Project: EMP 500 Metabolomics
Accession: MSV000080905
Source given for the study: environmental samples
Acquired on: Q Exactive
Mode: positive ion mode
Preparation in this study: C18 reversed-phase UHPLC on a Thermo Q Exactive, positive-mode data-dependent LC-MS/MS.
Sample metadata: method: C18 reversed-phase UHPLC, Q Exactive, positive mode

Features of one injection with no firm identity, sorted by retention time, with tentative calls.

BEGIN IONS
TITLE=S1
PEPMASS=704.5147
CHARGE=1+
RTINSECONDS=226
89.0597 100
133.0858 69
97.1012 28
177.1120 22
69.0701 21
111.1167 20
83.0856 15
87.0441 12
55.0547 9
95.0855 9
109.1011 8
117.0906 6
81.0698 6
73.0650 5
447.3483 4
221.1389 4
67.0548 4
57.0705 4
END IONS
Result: Ion C34H74NO13+, likely [M+NH4]+ of C34H70O13; structure open.
Structure candidates for C34H70O13 [M+NH4]+, most likely first: CCCCCCCCCCC(O)COCCOCCOCCOCCOCCOCCOCCOCCOCCOCCOCCO (8%) | OCCCCCCCCCCCCOCCOCCOCCOCCOCCOCCOCCOCCOCCOCCOCCO (in silico) (6%) | something else (86%)
Peak formulas, by exact mass: 221.1389 = C10H21O5+ | 177.1120 = C8H17O4+ | 133.0858 = C6H13O3+ | 117.0906 = C6H13O2+ | 111.1167 = C8H15+ | 109.1011 = C8H13+ | 97.1012 = C7H13+ | 95.0855 = C7H11+ | 89.0597 = C4H9O2+ | 87.0441 = C4H7O2+ | 83.0856 = C6H11+ | 81.0698 = C6H9+ | 73.0650 = C4H9O+ | 69.0701 = C5H9+ | 67.0548 = C5H7+ | 57.0705 = C4H9+ | 55.0547 = C4H7+

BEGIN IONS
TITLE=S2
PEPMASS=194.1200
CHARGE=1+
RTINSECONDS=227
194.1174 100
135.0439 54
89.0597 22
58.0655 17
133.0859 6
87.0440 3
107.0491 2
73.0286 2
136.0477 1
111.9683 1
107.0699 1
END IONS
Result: Ion C11H16NO2+, likely [M+H]+ of C11H15NO2; structure open.
Structure candidates for C11H15NO2 [M+H]+, most likely first: Butyl 4-aminobenzoate, CCCCOC(=O)c1ccc(N)cc1 (20%) | pentyl pyridine-4-carboxylate, CCCCCOC(=O)c1ccncc1 (4%) | something else (76%)
Peak formulas, by exact mass: 194.1174 = C11H16NO2+ (precursor) | 135.0439 = C8H7O2+ (C3H9N lost) | 107.0491 = C7H7O+ (C4H9NO lost) | 87.0440 = C4H7O2+ | 58.0655 = C3H8N+

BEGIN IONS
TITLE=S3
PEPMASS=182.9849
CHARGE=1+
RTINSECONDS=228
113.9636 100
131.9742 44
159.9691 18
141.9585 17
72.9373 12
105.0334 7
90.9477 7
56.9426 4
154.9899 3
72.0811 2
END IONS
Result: Likely inorganic or metal-containing ion.

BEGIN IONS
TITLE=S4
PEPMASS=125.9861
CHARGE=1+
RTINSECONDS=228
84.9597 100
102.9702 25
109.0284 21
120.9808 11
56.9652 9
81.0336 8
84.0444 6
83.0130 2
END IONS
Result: Probably not a sample metabolite as such: calcium adduct ion, CaC3H4NO2+.

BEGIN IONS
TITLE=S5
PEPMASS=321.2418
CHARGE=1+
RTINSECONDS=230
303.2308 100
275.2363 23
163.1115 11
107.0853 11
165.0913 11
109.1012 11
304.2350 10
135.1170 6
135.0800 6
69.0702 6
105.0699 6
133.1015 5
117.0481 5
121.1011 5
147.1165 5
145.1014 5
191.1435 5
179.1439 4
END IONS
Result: Tentatively 12,15-Epoxy-13,14-dimethyloctadeca-12,14,16-trienoic acid, CC=Cc1oc(CCCCCCCCCCC(=O)O)c(C)c1C or a related isomer (C20H32O3, [M+H]+).
Structure candidates for C20H32O3 [M+H]+, most likely first: 12,15-Epoxy-13,14-dimethyloctadeca-12,14,16-trienoic acid, CC=Cc1oc(CCCCCCCCCCC(=O)O)c(C)c1C (55%) | 6-Oxocativic acid, CC1=CC(=O)C2C(C)(C)CCCC2(C)C1CCC(C)CC(=O)O (6%) | something else (39%)
Peak formulas, by exact mass: 303.2308 = C20H31O2+ (H2O lost) | 275.2363 = C19H31O+ (CH2O2 lost) | 191.1435 = C13H19O+ | 179.1439 = C12H19O+ | 165.0913 = C10H13O2+ | 163.1115 = C11H15O+ | 147.1165 = C11H15+ | 145.1014 = C11H13+ | 135.1170 = C10H15+ | 135.0800 = C9H11O+ | 133.1015 = C10H13+ | 121.1011 = C9H13+ | 109.1012 = C8H13+ | 107.0853 = C8H11+ | 105.0699 = C8H9+ | 69.0702 = C5H9+

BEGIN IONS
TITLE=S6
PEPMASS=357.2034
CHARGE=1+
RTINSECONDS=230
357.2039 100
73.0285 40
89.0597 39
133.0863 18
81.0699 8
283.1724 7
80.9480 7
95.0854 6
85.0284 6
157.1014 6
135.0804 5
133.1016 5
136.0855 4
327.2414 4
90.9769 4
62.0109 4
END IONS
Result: Ion C20H30NaO4+, likely [M+Na]+ of C20H30O4; structure open. This scan alone may not settle the call.
Peak formulas, by exact mass: 357.2039 = C20H30NaO4+ (precursor) | 157.1014 = C12H13+ | 135.0804 = C9H11O+ | 133.1016 = C10H13+ | 95.0854 = C7H11+ | 85.0284 = C4H5O2+ | 81.0699 = C6H9+ | 73.0285 = C3H5O2+

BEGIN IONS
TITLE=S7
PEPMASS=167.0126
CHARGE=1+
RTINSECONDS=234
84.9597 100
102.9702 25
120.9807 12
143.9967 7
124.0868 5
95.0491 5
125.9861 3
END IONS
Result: Likely inorganic or metal-containing ion.

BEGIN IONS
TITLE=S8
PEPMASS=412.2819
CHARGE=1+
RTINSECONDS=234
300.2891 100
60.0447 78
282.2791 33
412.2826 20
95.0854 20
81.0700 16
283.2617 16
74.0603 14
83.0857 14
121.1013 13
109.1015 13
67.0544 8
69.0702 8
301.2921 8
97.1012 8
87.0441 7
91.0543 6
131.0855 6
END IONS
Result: Tentative composition C24H39NNaO3+. Another ion of the same compound would help confirm this.
Peak formulas, by exact mass: 412.2826 = C24H39NNaO3+ (precursor) | 283.2617 = C18H35O2+ | 282.2791 = C18H36NO+ | 131.0855 = C10H11+ | 121.1013 = C9H13+ | 109.1015 = C8H13+ | 97.1012 = C7H13+ | 95.0854 = C7H11+ | 91.0543 = C7H7+ | 87.0441 = C4H7O2+ | 83.0857 = C6H11+ | 81.0700 = C6H9+ | 74.0603 = C3H8NO+ | 69.0702 = C5H9+ | 67.0544 = C5H7+ | 60.0447 = C2H6NO+

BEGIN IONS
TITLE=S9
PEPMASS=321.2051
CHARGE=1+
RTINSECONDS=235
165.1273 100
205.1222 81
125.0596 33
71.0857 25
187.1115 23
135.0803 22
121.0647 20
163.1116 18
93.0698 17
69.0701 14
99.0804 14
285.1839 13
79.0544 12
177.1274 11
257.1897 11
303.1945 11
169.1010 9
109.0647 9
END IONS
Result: Tentatively the lipid FA 19:5;O2 (C19H28O4, [M+H]+).
Peak formulas, by exact mass: 303.1945 = C19H27O3+ (H2O lost) | 285.1839 = C19H25O2+ (2 H2O lost) | 257.1897 = C18H25O+ (CH2O2 + H2O lost) | 205.1222 = C13H17O2+ | 187.1115 = C13H15O+ | 177.1274 = C12H17O+ | 169.1010 = C13H13+ | 165.1273 = C11H17O+ | 163.1116 = C11H15O+ | 135.0803 = C9H11O+ | 125.0596 = C7H9O2+ | 121.0647 = C8H9O+ | 109.0647 = C7H9O+ | 99.0804 = C6H11O+ | 93.0698 = C7H9+ | 79.0544 = C6H7+ | 71.0857 = C5H11+ | 69.0701 = C5H9+

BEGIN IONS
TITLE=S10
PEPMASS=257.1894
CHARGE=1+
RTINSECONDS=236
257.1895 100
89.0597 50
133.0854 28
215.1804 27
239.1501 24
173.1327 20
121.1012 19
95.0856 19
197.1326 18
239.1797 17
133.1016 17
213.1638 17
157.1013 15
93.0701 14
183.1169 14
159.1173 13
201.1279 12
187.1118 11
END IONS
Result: Neutral losses: H2O to 239.1797, C4H8 to 201.1279. Fragments with one fitting formula: 173.1327 C13H17+, 159.1173 C12H15+, 157.1013 C12H13+, 133.1016 C10H13+, 121.1012 C9H13+, 95.0856 C7H11+, 93.0701 C7H9+. No formula scored well. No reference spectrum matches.

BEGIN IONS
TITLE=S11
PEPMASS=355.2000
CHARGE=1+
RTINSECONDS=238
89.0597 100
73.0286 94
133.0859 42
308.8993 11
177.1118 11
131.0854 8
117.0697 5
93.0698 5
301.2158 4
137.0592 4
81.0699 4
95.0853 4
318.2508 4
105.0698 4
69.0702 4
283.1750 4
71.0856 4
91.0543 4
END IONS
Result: Fragments with one fitting formula: 133.0859 C6H13O3+, 131.0854 C10H11+, 89.0597 C4H9O2+, 73.0286 C3H5O2+. No formula scored well. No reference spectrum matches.

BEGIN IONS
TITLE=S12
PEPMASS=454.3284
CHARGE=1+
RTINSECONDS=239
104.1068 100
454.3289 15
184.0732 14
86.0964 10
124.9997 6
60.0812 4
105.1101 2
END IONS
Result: Likely the lipid LPC O-14:0 (C22H48NO6P, [M+H]+).
Peak formulas, by exact mass: 454.3289 = C22H49NO6P+ (precursor) | 184.0732 = C5H15NO4P+ | 124.9997 = C2H6O4P+ | 104.1068 = C5H14NO+ | 86.0964 = C5H12N+

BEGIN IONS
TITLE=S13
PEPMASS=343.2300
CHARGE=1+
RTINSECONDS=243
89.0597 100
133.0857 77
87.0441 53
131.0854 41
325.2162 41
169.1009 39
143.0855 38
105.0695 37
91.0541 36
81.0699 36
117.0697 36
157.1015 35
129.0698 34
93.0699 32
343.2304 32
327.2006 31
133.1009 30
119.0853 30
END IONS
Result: Fragments with one fitting formula: 143.0855 C11H11+, 133.1009 C10H13+, 133.0857 C6H13O3+, 131.0854 C10H11+, 129.0698 C10H9+, 119.0853 C9H11+, 117.0697 C9H9+, 105.0695 C8H9+, 93.0699 C7H9+, 91.0541 C7H7+, 89.0597 C4H9O2+, 87.0441 C4H7O2+, 81.0699 C6H9+. No formula scored well. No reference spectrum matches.

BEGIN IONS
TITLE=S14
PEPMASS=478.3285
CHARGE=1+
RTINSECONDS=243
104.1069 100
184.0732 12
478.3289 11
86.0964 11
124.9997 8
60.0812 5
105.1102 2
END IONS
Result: Likely the lipid LPC O-16:2 (C24H48NO6P, [M+H]+).
Peak formulas, by exact mass: 478.3289 = C24H49NO6P+ (precursor) | 184.0732 = C5H15NO4P+ | 124.9997 = C2H6O4P+ | 104.1069 = C5H14NO+ | 86.0964 = C5H12N+ | 60.0812 = C3H10N+

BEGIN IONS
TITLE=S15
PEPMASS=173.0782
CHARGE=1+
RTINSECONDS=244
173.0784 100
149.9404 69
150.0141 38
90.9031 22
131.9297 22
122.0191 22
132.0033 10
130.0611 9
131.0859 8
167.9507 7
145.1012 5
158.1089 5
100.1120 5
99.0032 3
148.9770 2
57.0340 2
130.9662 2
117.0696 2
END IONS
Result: Tentative composition C6H14NaO4+. This scan alone may not settle the call. Some main peaks are unassigned, so the spectrum may be mixed.
